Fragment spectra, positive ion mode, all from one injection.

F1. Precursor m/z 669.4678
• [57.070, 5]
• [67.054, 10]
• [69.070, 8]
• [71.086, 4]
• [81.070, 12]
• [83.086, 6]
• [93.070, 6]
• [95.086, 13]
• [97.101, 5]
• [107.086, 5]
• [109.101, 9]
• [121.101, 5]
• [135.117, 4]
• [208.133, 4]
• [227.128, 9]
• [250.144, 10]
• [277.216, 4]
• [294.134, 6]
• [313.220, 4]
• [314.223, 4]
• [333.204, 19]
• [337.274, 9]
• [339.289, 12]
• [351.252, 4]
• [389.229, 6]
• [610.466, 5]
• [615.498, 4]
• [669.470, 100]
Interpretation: Ion formula probably C39H66NaO7+. Another ion of the same compound would help confirm this. (p = 0.71). tR 580 s.
Peak formulas, by exact mass: 669.470 C39H66NaO7+ precursor; 389.229 C21H34NaO5+; 351.252 C21H35O4+; 339.289 C21H39O3+; 337.274 C21H37O3+; 333.204 C18H30NaO4+; 314.223 C21H30O2+•; 277.216 C18H29O2+; 227.128 C12H19O4+; 109.101 C8H13+; 107.086 C8H11+; 97.101 C7H13+; 95.086 C7H11+; 93.070 C7H9+; 83.086 C6H11+; 81.070 C6H9+; 71.086 C5H11+; 69.070 C5H9+; 67.054 C5H7+; 57.070 C4H9+

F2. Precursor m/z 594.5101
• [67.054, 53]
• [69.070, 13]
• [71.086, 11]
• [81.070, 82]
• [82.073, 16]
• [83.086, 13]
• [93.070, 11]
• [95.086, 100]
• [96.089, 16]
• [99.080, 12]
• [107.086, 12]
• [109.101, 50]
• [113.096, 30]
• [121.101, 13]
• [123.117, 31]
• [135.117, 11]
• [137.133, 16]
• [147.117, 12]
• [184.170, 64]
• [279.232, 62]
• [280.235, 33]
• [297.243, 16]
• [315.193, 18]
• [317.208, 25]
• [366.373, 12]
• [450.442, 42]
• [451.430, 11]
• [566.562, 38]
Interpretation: Ion formula probably C36H68NO5+. (p = 0.52). tR 580 s.
Peak formulas, by exact mass: 451.430 C33H55+; 366.373 C24H48NO+; 297.243 C18H33O3+; 279.232 C18H31O2+; 184.170 C11H22NO+; 137.133 C10H17+; 123.117 C9H15+; 113.096 C7H13O+; 109.101 C8H13+; 107.086 C8H11+; 99.080 C6H11O+; 95.086 C7H11+; 93.070 C7H9+; 83.086 C6H11+; 81.070 C6H9+; 71.086 C5H11+; 69.070 C5H9+; 67.054 C5H7+

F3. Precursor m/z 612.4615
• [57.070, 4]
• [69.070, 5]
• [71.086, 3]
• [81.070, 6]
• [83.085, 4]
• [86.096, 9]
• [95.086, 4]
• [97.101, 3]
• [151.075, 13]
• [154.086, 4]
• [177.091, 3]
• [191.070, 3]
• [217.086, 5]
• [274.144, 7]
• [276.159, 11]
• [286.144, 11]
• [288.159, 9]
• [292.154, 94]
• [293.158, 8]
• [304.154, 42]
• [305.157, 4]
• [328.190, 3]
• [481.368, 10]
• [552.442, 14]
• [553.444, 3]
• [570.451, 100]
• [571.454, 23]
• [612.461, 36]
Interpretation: Neutral losses: C2H2O to 570.451, C2H4O2 to 552.442. Tentative formulas, best first: C38H62NO5+ 0.56. Assuming C38H62NO5+: assigned ions: 570.451 C36H60NO4+, 552.442 C36H58NO3+, 481.368 C32H49O3+, 304.154 C17H22NO4+, 292.154 C16H22NO4+, 288.159 C17H22NO3+, 286.144 C17H20NO3+, 276.159 C16H22NO3+, 274.144 C16H20NO3+, 217.086 C13H13O3+, 154.086 C8H12NO2+, 151.075 C9H11O2+, 81.070 C6H9+, 69.070 C5H9+. tR 580 s.

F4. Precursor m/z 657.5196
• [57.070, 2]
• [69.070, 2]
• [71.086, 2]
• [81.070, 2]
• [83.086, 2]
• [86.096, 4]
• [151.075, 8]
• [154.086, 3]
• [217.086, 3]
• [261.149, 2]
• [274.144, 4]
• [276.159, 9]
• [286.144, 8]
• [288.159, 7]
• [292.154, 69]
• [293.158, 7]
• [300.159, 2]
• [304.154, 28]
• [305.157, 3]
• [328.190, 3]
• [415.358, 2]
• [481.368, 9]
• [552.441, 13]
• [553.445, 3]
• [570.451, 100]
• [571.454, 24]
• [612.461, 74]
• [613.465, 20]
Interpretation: Neutral losses: C2H7N to 612.461. Tentative formulas, best first: C40H69N2O5+ 0.50. Assuming C40H69N2O5+: peaks explained: 612.461 C38H62NO5+, 570.451 C36H60NO4+, 552.441 C36H58NO3+, 481.368 C32H49O3+, 304.154 C17H22NO4+, 292.154 C16H22NO4+, 288.159 C17H22NO3+, 286.144 C17H20NO3+, 276.159 C16H22NO3+, 151.075 C9H11O2+, 86.096 C5H12N+. tR 581 s.

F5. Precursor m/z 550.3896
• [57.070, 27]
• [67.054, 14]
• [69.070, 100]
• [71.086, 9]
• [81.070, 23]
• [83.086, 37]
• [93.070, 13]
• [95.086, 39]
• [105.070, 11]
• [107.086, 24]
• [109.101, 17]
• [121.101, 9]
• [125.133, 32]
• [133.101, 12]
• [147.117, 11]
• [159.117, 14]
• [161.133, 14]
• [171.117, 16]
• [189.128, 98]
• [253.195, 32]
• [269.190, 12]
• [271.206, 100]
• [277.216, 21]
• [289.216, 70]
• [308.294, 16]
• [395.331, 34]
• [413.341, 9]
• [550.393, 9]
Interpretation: Tentative formulas, best first: C35H52NO4+ 0.84. Assuming C35H52NO4+: peaks explained: 413.341 C28H45O2+, 395.331 C28H43O+, 308.294 C20H38NO+, 289.216 C19H29O2+, 277.216 C18H29O2+, 271.206 C19H27O+, 269.190 C19H25O+, 253.195 C19H25+, 189.128 C13H17O+, 171.117 C13H15+, 161.133 C12H17+, 159.117 C12H15+, 125.133 C9H17+, 109.101 C8H13+, 107.086 C8H11+, 105.070 C8H9+, 95.086 C7H11+, 93.070 C7H9+, 83.086 C6H11+, 81.070 C6H9+, 71.086 C5H11+, 69.070 C5H9+, 67.054 C5H7+, 57.070 C4H9+. tR 581 s.

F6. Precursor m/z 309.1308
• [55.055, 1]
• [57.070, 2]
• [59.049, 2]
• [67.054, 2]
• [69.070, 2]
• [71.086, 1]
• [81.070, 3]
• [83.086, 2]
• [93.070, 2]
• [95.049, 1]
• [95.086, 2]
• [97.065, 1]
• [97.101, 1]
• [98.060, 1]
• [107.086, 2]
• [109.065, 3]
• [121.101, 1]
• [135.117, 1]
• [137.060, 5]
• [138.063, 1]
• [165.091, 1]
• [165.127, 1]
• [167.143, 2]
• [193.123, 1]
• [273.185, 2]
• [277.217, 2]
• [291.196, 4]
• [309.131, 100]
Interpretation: Ion formula probably C14H22NaO6+. (p = 0.56). tR 581 s.
Peak formulas, by exact mass: 309.131 C14H22NaO6+ precursor; 193.123 C12H17O2+; 167.143 C11H19O+; 165.127 C11H17O+; 165.091 C10H13O2+; 137.060 C8H9O2+; 109.065 C7H9O+; 107.086 C8H11+; 97.101 C7H13+; 97.065 C6H9O+; 95.086 C7H11+; 95.049 C6H7O+; 93.070 C7H9+; 83.086 C6H11+; 81.070 C6H9+; 71.086 C5H11+; 69.070 C5H9+; 67.054 C5H7+; 59.049 C3H7O+; 57.070 C4H9+; 55.055 C4H7+

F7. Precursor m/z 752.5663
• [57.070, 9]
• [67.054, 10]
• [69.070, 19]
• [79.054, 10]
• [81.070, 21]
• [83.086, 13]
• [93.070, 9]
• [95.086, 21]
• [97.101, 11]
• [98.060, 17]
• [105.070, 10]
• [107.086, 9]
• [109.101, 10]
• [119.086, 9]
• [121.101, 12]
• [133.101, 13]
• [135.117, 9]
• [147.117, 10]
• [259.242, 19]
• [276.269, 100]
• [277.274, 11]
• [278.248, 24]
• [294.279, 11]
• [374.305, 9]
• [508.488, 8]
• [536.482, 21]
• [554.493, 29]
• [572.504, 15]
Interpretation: A weak lead: HexCer 37:4;O3, C43H77NO9, [M+H]+. (p = 0.51). tR 582 s.
Peak formulas, by exact mass: 572.504 C37H66NO3+; 554.493 C37H64NO2+; 508.488 C36H62N+; 374.305 C24H40NO2+; 294.279 C19H36NO+; 278.248 C18H32NO+; 276.269 C19H34N+; 259.242 C19H31+; 119.086 C9H11+; 109.101 C8H13+; 107.086 C8H11+; 105.070 C8H9+; 98.060 C5H8NO+; 97.101 C7H13+; 95.086 C7H11+; 93.070 C7H9+; 83.086 C6H11+; 81.070 C6H9+; 79.054 C6H7+; 69.070 C5H9+; 67.054 C5H7+; 57.070 C4H9+

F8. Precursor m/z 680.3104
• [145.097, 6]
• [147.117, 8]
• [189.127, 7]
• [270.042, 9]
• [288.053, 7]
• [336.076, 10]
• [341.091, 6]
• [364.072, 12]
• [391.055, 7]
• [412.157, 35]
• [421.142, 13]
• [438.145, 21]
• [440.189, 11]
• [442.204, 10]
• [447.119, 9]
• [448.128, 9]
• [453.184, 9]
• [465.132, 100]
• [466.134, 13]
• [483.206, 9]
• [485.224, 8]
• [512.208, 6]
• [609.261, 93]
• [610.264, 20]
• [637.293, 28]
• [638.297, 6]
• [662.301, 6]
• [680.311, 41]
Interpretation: Low-mass fragments fit 145.097 C6H13N2O2+. tR 583 s.

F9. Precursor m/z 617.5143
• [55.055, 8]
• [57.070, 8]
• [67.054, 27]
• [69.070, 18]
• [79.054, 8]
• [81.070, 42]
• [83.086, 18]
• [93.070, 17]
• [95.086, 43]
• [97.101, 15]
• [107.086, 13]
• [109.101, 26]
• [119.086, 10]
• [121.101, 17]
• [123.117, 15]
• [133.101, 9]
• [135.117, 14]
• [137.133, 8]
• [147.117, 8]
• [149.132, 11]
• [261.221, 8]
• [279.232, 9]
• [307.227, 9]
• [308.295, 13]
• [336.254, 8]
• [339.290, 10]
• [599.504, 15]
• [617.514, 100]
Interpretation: Ion formula probably C39H69O5+. (p = 0.70). tR 584 s.
Peak formulas, by exact mass: 617.514 C39H69O5+ precursor; 599.504 C39H67O4+; 339.290 C21H39O3+; 307.227 C19H31O3+; 279.232 C18H31O2+; 261.221 C18H29O+; 149.132 C11H17+; 137.133 C10H17+; 123.117 C9H15+; 119.086 C9H11+; 109.101 C8H13+; 107.086 C8H11+; 97.101 C7H13+; 95.086 C7H11+; 93.070 C7H9+; 83.086 C6H11+; 81.070 C6H9+; 79.054 C6H7+; 69.070 C5H9+; 67.054 C5H7+; 57.070 C4H9+; 55.055 C4H7+

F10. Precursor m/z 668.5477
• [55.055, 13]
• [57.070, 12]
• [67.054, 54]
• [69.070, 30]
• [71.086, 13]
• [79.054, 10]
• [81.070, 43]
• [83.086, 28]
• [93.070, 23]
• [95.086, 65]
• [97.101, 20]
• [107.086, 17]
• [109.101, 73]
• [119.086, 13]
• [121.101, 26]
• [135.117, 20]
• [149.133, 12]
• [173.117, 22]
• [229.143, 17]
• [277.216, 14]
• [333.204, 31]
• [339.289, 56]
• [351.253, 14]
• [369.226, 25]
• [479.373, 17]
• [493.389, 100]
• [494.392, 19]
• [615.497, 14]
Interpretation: Ion formula probably C39H74NO7+. tR 585 s.
Peak formulas, by exact mass: 615.497 C39H67O5+; 493.389 C30H53O5+; 479.373 C29H51O5+; 369.226 C20H33O6+; 351.253 C21H35O4+; 339.289 C21H39O3+; 277.216 C18H29O2+; 229.143 C12H21O4+; 173.117 C9H17O3+; 149.133 C11H17+; 119.086 C9H11+; 109.101 C8H13+; 107.086 C8H11+; 97.101 C7H13+; 95.086 C7H11+; 93.070 C7H9+; 83.086 C6H11+; 81.070 C6H9+; 79.054 C6H7+; 71.086 C5H11+; 69.070 C5H9+; 67.054 C5H7+; 57.070 C4H9+; 55.055 C4H7+

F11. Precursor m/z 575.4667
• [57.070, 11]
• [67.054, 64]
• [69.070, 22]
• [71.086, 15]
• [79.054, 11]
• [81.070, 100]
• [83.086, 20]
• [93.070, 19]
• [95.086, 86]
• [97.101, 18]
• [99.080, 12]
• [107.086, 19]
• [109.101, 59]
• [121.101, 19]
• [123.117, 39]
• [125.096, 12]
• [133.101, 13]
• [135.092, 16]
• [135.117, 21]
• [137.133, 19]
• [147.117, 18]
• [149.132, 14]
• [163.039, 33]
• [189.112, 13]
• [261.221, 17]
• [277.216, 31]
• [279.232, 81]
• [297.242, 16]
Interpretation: Ion formula probably C36H63O5+. A better scan would help confirm this. (p = 0.86). tR 586 s.
Peak formulas, by exact mass: 297.242 C18H33O3+; 279.232 C18H31O2+; 277.216 C18H29O2+; 261.221 C18H29O+; 189.112 C9H17O4+; 163.039 C9H7O3+; 149.132 C11H17+; 137.133 C10H17+; 125.096 C8H13O+; 123.117 C9H15+; 109.101 C8H13+; 107.086 C8H11+; 99.080 C6H11O+; 97.101 C7H13+; 95.086 C7H11+; 93.070 C7H9+; 83.086 C6H11+; 81.070 C6H9+; 79.054 C6H7+; 71.086 C5H11+; 69.070 C5H9+; 67.054 C5H7+; 57.070 C4H9+

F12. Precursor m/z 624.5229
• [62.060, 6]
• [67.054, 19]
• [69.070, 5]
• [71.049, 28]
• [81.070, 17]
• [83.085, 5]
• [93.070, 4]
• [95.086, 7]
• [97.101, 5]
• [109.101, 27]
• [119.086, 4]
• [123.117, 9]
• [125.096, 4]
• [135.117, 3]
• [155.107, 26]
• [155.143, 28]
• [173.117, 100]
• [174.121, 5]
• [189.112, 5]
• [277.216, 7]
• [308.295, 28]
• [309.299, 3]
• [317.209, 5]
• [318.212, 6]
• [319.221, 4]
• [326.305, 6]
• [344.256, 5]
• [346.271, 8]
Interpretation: Low-mass fragments fit 173.117 C9H17O3+, 155.143 C10H19O+, 155.107 C9H15O2+, 123.117 C9H15+, 109.101 C8H13+, 95.086 C7H11+, 81.070 C6H9+, 71.049 C4H7O+, 67.054 C5H7+, 62.060 C2H8NO+. tR 586 s.

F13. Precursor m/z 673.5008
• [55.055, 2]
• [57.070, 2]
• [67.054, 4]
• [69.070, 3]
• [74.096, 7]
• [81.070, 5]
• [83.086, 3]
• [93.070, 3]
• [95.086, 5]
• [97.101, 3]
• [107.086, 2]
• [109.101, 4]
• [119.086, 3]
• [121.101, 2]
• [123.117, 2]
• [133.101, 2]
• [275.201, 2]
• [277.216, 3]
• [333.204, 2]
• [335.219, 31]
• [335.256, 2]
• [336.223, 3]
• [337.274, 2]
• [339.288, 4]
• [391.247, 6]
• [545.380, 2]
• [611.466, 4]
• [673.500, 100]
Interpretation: Ion formula probably C39H70NaO7+. tR 586 s.
Peak formulas, by exact mass: 673.500 C39H70NaO7+ precursor; 545.380 C31H54NaO6+; 391.247 C23H35O5+; 339.288 C19H40NaO3+; 337.274 C21H37O3+; 335.256 C19H36NaO3+; 335.219 C18H32NaO4+; 333.204 C18H30NaO4+; 277.216 C18H29O2+; 275.201 C18H27O2+; 123.117 C9H15+; 119.086 C9H11+; 109.101 C8H13+; 107.086 C8H11+; 97.101 C7H13+; 95.086 C7H11+; 93.070 C7H9+; 83.086 C6H11+; 81.070 C6H9+; 69.070 C5H9+; 67.054 C5H7+; 57.070 C4H9+; 55.055 C4H7+

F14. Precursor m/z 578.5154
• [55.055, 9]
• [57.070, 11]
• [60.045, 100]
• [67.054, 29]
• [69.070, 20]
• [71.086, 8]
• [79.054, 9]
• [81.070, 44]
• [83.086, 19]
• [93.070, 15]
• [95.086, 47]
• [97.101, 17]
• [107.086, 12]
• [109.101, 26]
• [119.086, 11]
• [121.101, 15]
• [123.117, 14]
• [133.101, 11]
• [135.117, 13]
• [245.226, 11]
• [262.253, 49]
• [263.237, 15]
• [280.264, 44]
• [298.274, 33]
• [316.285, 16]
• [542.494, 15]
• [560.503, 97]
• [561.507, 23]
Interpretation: Ion formula probably C36H68NO4+. (p = 0.78). tR 586 s.
Peak formulas, by exact mass: 560.503 C36H66NO3+; 542.494 C36H64NO2+; 316.285 C18H38NO3+; 298.274 C18H36NO2+; 280.264 C18H34NO+; 263.237 C18H31O+; 262.253 C18H32N+; 245.226 C18H29+; 123.117 C9H15+; 119.086 C9H11+; 109.101 C8H13+; 107.086 C8H11+; 97.101 C7H13+; 95.086 C7H11+; 93.070 C7H9+; 83.086 C6H11+; 81.070 C6H9+; 79.054 C6H7+; 71.086 C5H11+; 69.070 C5H9+; 67.054 C5H7+; 60.045 C2H6NO+; 57.070 C4H9+; 55.055 C4H7+

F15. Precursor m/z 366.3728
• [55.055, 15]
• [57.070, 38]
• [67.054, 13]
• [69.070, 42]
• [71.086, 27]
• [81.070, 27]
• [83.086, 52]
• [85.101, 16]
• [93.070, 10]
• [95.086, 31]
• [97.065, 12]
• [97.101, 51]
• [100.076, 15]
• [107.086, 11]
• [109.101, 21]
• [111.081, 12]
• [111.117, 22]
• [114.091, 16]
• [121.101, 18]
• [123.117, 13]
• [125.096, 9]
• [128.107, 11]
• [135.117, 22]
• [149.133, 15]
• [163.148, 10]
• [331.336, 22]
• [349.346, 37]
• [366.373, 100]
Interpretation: C24H48NO+; most likely C24H47NO as [M+H]+. No structure assigned. Class: Fatty Acyls. (p = 0.95). tR 587 s.
Peak formulas, by exact mass: 366.373 C24H48NO+ precursor; 349.346 C24H45O+; 331.336 C24H43+; 163.148 C12H19+; 149.133 C11H17+; 128.107 C7H14NO+; 125.096 C8H13O+; 123.117 C9H15+; 114.091 C6H12NO+; 111.117 C8H15+; 111.081 C7H11O+; 109.101 C8H13+; 107.086 C8H11+; 100.076 C5H10NO+; 97.101 C7H13+; 97.065 C6H9O+; 95.086 C7H11+; 93.070 C7H9+; 85.101 C6H13+; 83.086 C6H11+; 81.070 C6H9+; 71.086 C5H11+; 69.070 C5H9+; 67.054 C5H7+; 57.070 C4H9+; 55.055 C4H7+

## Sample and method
Species: Alternaria
Instrument: Q Exactive
Sample: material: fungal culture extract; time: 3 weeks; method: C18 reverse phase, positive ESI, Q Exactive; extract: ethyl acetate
Title: Chemical and Genetic Fungal Diversity
Tags: LCMS, ALTERNARIA
MassIVE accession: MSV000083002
